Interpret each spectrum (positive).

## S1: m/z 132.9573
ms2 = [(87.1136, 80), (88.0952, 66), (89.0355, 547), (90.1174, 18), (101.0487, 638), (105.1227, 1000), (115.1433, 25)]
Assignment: Likely inorganic or metal-containing ion. This scan alone may not settle the call. Confidence 0.63. tR 10.7 min.

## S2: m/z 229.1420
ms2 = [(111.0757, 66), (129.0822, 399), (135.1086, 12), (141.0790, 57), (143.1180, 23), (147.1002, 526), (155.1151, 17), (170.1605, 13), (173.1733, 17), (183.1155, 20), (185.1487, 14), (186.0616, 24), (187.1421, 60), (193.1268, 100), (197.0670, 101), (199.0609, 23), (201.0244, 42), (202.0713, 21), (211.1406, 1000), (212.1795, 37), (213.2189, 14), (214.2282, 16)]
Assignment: Tentative composition C12H21O4+. This scan alone may not settle the call. Some main peaks are unassigned, so the spectrum may be mixed. tR 10.7 min.

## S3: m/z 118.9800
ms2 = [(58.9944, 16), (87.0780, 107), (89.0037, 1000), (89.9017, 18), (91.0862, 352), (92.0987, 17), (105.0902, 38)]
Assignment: Likely inorganic or metal-containing ion. This scan alone may not settle the call. Confidence 0.78. tR 10.7 min.

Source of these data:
Sample origin: Homo sapiens
Mass spectrometer: LTQ Orbitrap Velos (Thermo Scientific)
Material: maternal plasma
Title: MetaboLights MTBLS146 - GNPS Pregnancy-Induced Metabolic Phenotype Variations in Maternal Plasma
